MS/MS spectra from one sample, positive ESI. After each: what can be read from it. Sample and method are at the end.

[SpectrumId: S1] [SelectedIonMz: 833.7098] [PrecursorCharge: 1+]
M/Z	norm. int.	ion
184.0732	100	C5H15NO4P+
124.9997	4
Interpretation: A weak lead: PC O-39:1, C47H94NO7P, [M+NH4]+. This scan alone may not settle the call. RT 23.7 min.

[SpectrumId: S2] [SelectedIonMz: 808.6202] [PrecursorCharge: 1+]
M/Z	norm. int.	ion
790.6745	11
749.5810	4	C45H82O6P+ (loss of C2H5NO)
748.6362	2
667.6220	3
627.6830	2
484.2409	1
448.3457	100
361.2721	17	C23H37O3+
Interpretation: The ion is C47H87NO7P+. Likely class: Glycerophospholipids. This scan alone may not settle the call. RT 24.1 min.

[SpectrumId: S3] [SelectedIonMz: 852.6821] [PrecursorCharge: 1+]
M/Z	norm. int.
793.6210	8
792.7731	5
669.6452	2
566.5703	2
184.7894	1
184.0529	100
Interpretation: Probably PC O-42:4, C50H94NO7P, as [M+H]+. This scan alone may not settle the call. RT 24.2 min.

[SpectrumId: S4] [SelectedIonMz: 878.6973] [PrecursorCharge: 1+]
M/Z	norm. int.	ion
820.8329	3
819.6677	44
818.6628	24
817.7305	4
810.7968	1
695.7147	4
694.6924	2
592.5562	4
574.5518	1
184.0611	100	C8H10NO4+
Interpretation: Probably PC O-44:5, C52H96NO7P, as [M+H]+. This scan alone may not settle the call. RT 24.2 min.

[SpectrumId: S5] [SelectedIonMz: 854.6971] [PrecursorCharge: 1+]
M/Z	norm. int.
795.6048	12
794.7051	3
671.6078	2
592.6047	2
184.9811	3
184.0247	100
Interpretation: Best ion formula, uncertain: C50H97NO7P+. This scan alone may not settle the call. RT 24.2 min.

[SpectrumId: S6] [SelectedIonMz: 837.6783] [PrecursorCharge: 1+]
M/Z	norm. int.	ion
837.6823	4	C47H95N2NaO6P+ (precursor)
778.6078	43	C44H86NNaO6P+ (loss of C3H9N)
654.6157	100
632.6337	2
614.6224	2
146.9817	11	C2H5NaO4P+
Interpretation: Probably SM 42:1;O2, C47H95N2O6P, as [M+Na]+. RT 24.4 min.

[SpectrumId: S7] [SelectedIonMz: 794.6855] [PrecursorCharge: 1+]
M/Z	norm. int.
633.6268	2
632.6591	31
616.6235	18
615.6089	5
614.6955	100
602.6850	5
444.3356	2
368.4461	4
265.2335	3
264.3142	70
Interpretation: Best ion formula, uncertain: C48H92NO7+. This scan alone may not settle the call. RT 24.4 min.

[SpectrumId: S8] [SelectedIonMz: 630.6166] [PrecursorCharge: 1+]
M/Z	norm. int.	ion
630.6180	2	C42H80NO2+ (precursor)
612.6079	2
282.2788	20	C18H36NO+
264.2683	100	C18H34N+
252.2685	12	C17H34N+
Interpretation: A weak lead: Cer 42:2;O2, C42H81NO3, [M+H-H2O]+. RT 24.4 min.

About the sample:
Sample origin: Homo sapiens
Acquired on: LTQ Velos ETD
Preparation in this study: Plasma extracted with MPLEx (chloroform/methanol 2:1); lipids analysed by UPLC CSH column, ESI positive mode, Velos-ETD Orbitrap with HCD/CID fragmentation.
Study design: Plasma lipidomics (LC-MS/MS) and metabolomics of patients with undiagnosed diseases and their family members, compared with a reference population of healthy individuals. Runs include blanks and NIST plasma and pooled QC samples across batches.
Method: LC-MS/MS lipidomics, positive mode
Material: blood plasma
Clinical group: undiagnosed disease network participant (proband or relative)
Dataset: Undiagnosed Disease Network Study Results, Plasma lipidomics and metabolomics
